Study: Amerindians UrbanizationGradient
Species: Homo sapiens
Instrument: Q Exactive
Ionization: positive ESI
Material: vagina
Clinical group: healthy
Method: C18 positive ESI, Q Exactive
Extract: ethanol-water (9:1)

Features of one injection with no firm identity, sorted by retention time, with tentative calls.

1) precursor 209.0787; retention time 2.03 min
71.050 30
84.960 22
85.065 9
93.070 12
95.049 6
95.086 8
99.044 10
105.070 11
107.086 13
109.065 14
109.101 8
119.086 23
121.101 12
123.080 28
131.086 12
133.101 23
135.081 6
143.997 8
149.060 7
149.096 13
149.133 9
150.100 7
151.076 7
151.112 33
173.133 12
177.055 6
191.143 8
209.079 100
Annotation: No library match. No confident formula. Fragments with one fitting formula: 109.101 C8H13+, 107.086 C8H11+, 95.086 C7H11+, 93.070 C7H9+, 85.065 C5H9O+, 71.050 C4H7O+.

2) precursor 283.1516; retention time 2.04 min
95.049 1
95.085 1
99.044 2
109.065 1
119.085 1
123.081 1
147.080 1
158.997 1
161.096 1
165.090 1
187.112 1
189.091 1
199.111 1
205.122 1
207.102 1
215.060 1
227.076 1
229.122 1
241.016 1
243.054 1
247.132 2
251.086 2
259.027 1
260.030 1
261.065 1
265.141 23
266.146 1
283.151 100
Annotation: Tentative composition C13H24NaO5+. A better scan would help confirm this. Estimated probability 0.80.
Peaks:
m/z 95.049 C6H7O+
m/z 99.044 C5H7O2+
m/z 265.141 C13H22NaO4+
m/z 283.151 precursor

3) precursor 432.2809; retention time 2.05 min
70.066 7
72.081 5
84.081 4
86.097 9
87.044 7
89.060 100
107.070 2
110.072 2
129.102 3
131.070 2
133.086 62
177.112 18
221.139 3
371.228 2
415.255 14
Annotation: [M+NH4]+ of C18H38O10, probably Nonaethylene glycol, OCCOCCOCCOCCOCCOCCOCCOCCOCCO. Class: Organooxygen compounds. Estimated probability 0.87.
Peaks:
m/z 87.044 C4H7O2+
m/z 89.060 C4H9O2+ (*CCOCCO)
m/z 177.112 C8H17O4+ (*CCOCCOCCOCCO)
m/z 415.255 C18H39O10+
Candidates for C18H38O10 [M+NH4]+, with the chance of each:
0.87 Nonaethylene glycol, OCCOCCOCCOCCOCCOCCOCCOCCOCCO
0.13 none of these

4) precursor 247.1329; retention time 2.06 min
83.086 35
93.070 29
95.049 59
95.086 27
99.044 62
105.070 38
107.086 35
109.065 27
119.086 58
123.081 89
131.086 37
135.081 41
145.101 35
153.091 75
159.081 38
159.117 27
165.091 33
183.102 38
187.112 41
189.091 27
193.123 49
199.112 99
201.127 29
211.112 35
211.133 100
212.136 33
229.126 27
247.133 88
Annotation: Composition C15H19O3+; not identified further. Estimated probability 1.00.
Peaks:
m/z 83.086 C6H11+
m/z 93.070 C7H9+
m/z 95.049 C6H7O+
m/z 95.086 C7H11+
m/z 99.044 C5H7O2+
m/z 105.070 C8H9+
m/z 107.086 C8H11+
m/z 109.065 C7H9O+
m/z 119.086 C9H11+
m/z 123.081 C8H11O+
m/z 131.086 C10H11+
m/z 135.081 C9H11O+
m/z 145.101 C11H13+
m/z 153.091 C9H13O2+
m/z 159.081 C11H11O+
m/z 159.117 C12H15+
m/z 165.091 C10H13O2+
m/z 183.102 C10H15O3+
m/z 187.112 C13H15O+
m/z 189.091 C12H13O2+
m/z 193.123 C12H17O2+
m/z 199.112 C14H15O+
m/z 201.127 C14H17O+
m/z 211.112 C15H15O+
m/z 247.133 precursor

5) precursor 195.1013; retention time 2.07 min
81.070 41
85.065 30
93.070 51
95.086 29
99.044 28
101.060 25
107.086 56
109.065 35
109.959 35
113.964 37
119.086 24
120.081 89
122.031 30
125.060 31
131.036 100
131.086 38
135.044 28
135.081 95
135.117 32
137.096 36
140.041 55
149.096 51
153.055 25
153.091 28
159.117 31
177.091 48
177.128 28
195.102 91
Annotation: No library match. No confident formula. Precursor loses H2O to 177.091, CH2O2 to 149.096, C2H4O2 to 135.081, CH2O2 + H2O to 131.086. Fragments with one fitting formula: 131.086 C10H11+, 125.060 C7H9O2+, 120.081 C8H10N+, 119.086 C9H11+, 107.086 C8H11+, 95.086 C7H11+, 93.070 C7H9+, 81.070 C6H9+. Possible markers: 120.081 (phenylalanine immonium).

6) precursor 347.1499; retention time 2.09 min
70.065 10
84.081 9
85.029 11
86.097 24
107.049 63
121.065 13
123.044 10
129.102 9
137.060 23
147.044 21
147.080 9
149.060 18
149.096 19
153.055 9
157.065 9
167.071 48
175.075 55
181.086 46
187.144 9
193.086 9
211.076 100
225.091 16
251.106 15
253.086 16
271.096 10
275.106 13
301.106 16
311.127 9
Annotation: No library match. No confident formula. Fragments with one fitting formula: 149.096 C10H13O+, 121.065 C8H9O+, 86.097 C5H12N+, 85.029 C4H5O2+, 84.081 C5H10N+, 70.065 C4H8N+. Possible markers: 86.097 (leucine or isoleucine immonium).

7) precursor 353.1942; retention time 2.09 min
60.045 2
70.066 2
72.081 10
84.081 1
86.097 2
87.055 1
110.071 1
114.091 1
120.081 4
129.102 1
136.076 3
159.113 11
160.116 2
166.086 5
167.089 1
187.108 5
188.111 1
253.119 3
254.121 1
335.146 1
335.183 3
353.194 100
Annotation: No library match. Candidate ion formulas, none certain: C15H25N6O4+ 0.38. Precursor loses H2O to 335.183. Fragments with one fitting formula: 159.113 C7H15N2O2+, 120.081 C8H10N+, 110.071 C5H8N3+, 87.055 C3H7N2O+, 86.097 C5H12N+, 84.081 C5H10N+, 72.081 C4H10N+, 70.066 C4H8N+, 60.045 C2H6NO+. Possible markers: 120.081 (phenylalanine immonium), 86.097 (leucine or isoleucine immonium), 70.066 (proline immonium).

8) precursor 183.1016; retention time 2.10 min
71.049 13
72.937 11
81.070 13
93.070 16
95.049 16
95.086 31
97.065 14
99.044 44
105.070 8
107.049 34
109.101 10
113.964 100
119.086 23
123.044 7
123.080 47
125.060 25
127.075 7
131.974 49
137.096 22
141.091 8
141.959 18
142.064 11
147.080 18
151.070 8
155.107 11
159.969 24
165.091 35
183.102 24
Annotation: Ion C10H15O3+, likely [M+H]+ of C10H14O3; structure open. Estimated probability 0.82.
Peaks:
m/z 71.049 C4H7O+
m/z 81.070 C6H9+
m/z 93.070 C7H9+
m/z 95.049 C6H7O+
m/z 95.086 C7H11+
m/z 97.065 C6H9O+
m/z 99.044 C5H7O2+
m/z 105.070 C8H9+
m/z 107.049 C7H7O+
m/z 109.101 C8H13+
m/z 119.086 C9H11+
m/z 123.044 C7H7O2+
m/z 123.080 C8H11O+
m/z 125.060 C7H9O2+
m/z 127.075 C7H11O2+
m/z 137.096 C9H13O+
m/z 141.091 C8H13O2+
m/z 147.080 C10H11O+
m/z 155.107 C9H15O2+
m/z 165.091 C10H13O2+
m/z 183.102 precursor

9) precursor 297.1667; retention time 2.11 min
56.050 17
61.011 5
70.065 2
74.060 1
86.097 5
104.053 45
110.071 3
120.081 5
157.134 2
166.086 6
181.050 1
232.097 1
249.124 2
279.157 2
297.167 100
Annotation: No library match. No confident formula. Fragments with one fitting formula: 120.081 C8H10N+, 86.097 C5H12N+, 70.065 C4H8N+, 56.050 C3H6N+.

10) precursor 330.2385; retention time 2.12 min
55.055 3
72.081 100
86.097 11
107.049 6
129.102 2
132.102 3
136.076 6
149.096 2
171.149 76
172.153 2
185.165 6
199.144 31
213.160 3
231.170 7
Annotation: Ion C16H32N3O4+, likely [M+H]+ of C16H31N3O4; structure open. Estimated probability 0.99.
Peaks:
m/z 72.081 C4H10N+
m/z 86.097 C5H12N+
m/z 107.049 C7H7O+
m/z 136.076 C8H10NO+
m/z 171.149 C9H19N2O+
m/z 185.165 C10H21N2O+
m/z 199.144 C10H19N2O2+
m/z 231.170 C11H23N2O3+
Candidates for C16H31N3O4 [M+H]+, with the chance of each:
0.29 Val-Val-Leu, CC(C)CC(NC(=O)C(NC(=O)C(N)C(C)C)C(C)C)C(=O)O
0.18 Val-Val-Ile, CCC(C)C(NC(=O)C(NC(=O)C(N)C(C)C)C(C)C)C(=O)O
0.53 none of these

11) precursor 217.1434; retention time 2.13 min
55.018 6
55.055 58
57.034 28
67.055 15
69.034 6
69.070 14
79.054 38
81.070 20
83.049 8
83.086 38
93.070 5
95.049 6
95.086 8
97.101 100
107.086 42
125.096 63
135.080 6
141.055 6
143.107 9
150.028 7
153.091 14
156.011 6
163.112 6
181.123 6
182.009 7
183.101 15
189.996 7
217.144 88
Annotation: A weak lead: MG 8:0;O, C11H22O5, [M+H-H2O]+. Estimated probability 0.65.
Peaks:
m/z 55.018 C3H3O+
m/z 55.055 C4H7+
m/z 57.034 C3H5O+
m/z 67.055 C5H7+
m/z 69.034 C4H5O+
m/z 69.070 C5H9+
m/z 79.054 C6H7+
m/z 81.070 C6H9+
m/z 83.049 C5H7O+
m/z 83.086 C6H11+
m/z 93.070 C7H9+
m/z 95.049 C6H7O+
m/z 95.086 C7H11+
m/z 97.101 C7H13+
m/z 107.086 C8H11+
m/z 135.080 C9H11O+
m/z 143.107 C8H15O2+
m/z 153.091 C9H13O2+
m/z 163.112 C11H15O+
m/z 181.123 C11H17O2+
m/z 183.101 C10H15O3+
m/z 217.144 precursor

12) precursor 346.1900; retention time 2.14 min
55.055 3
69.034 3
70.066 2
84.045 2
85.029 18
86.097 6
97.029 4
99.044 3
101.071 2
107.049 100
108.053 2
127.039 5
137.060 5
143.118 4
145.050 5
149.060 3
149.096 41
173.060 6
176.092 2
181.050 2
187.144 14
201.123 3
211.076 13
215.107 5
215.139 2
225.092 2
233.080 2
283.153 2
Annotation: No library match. No confident formula. Fragments with one fitting formula: 86.097 C5H12N+, 85.029 C4H5O2+.

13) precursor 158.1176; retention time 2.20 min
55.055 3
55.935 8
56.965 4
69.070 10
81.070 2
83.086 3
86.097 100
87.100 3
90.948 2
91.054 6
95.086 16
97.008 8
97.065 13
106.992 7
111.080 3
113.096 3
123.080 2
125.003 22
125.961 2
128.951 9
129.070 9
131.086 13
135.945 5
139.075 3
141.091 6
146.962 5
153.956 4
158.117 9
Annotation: Composition C8H16NO2+; not identified further. A better scan would help confirm this. Estimated probability 0.97.
Peaks:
m/z 69.070 C5H9+
m/z 86.097 C5H12N+
m/z 91.054 C7H7+
m/z 95.086 C7H11+
m/z 97.065 C6H9O+
m/z 141.091 C8H13O2+
m/z 158.117 precursor

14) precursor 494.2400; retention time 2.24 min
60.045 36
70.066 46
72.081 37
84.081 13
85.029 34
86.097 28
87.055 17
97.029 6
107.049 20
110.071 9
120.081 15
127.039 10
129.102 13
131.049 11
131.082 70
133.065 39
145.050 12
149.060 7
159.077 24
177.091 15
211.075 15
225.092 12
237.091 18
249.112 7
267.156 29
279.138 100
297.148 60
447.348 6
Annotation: Composition C25H36NO9+; not identified further. Estimated probability 0.99.
Peaks:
m/z 85.029 C4H5O2+
m/z 97.029 C5H5O2+
m/z 107.049 C7H7O+
m/z 127.039 C6H7O3+
m/z 131.049 C9H7O+
m/z 133.065 C9H9O+
m/z 145.050 C6H9O4+
m/z 149.060 C9H9O2+
m/z 177.091 C11H13O2+
m/z 211.075 C14H11O2+
m/z 225.092 C15H13O2+
m/z 237.091 C16H13O2+
m/z 249.112 C14H17O4+
m/z 297.148 C19H21O3+

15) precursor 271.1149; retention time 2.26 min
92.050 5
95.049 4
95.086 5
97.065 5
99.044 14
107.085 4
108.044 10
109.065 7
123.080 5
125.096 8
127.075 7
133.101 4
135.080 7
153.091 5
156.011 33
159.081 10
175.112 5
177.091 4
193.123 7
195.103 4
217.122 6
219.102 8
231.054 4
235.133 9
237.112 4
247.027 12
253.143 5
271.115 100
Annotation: Tentative composition C11H20NaO6+. Another ion of the same compound would help confirm this.

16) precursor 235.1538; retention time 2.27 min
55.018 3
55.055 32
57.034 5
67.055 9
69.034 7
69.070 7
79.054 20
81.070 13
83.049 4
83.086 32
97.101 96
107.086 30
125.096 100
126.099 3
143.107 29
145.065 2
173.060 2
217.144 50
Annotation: A weak lead: MG 8:0;O, C11H22O5, [M+H]+. Estimated probability 0.77.
Peaks:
m/z 55.055 C4H7+
m/z 57.034 C3H5O+
m/z 67.055 C5H7+
m/z 69.034 C4H5O+
m/z 69.070 C5H9+
m/z 79.054 C6H7+
m/z 81.070 C6H9+
m/z 83.086 C6H11+
m/z 97.101 C7H13+
m/z 107.086 C8H11+
m/z 143.107 C8H15O2+
m/z 217.144 C11H21O4+

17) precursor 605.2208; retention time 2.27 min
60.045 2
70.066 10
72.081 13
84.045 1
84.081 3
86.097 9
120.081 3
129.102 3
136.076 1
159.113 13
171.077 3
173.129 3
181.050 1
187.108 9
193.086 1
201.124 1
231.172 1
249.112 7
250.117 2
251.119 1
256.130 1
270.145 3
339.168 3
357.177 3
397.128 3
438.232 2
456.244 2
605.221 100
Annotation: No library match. No confident formula. Fragments with one fitting formula: 136.076 C8H10NO+, 120.081 C8H10N+, 86.097 C5H12N+, 84.081 C5H10N+, 84.045 C4H6NO+, 72.081 C4H10N+, 70.066 C4H8N+, 60.045 C2H6NO+. Possible markers: 120.081 (phenylalanine immonium), 86.097 (leucine or isoleucine immonium), 84.081 (lysine or pipecolate immonium).

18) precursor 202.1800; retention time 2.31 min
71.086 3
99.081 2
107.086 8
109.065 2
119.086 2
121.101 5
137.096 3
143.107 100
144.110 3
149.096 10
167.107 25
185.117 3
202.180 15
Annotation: [M]+ of C11H24NO2, probably Hexanoylcholine, CCCCCC(=O)OCC[N+](C)(C)C. Class: Organonitrogen compounds. Estimated probability 0.72.
Peaks:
m/z 107.086 C8H11+
m/z 143.107 C8H15O2+ (*CCOC(=O)CCCCC)
m/z 202.180 precursor
Candidates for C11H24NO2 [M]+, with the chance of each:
0.72 Hexanoylcholine, CCCCCC(=O)OCC[N+](C)(C)C
0.28 none of these

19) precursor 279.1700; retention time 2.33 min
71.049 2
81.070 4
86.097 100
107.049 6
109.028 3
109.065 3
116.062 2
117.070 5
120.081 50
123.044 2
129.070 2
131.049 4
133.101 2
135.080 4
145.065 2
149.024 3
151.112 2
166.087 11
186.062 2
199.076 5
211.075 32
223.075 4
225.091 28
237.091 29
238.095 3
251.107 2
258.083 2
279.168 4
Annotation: [M+H]+ of C15H22N2O3; probably H-Leu-Phe-OH, CC(C)CC(N)C(=O)NC(Cc1ccccc1)C(=O)O or a near isomer. Class: Carboxylic acids and derivatives. Estimated probability 0.75.
Peaks:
m/z 81.070 C6H9+
m/z 86.097 C5H12N+
m/z 107.049 C7H7O+
m/z 117.070 C9H9+
m/z 120.081 C8H10N+
m/z 135.080 C9H11O+
m/z 166.087 C9H12NO2+
m/z 279.168 precursor
Candidates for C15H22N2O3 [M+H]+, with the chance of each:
0.37 H-Leu-Phe-OH, CC(C)CC(N)C(=O)NC(Cc1ccccc1)C(=O)O
0.03 H-Ile-Phe, CCC(C)C(N)C(=O)NC(Cc1ccccc1)C(=O)O
0.60 none of these
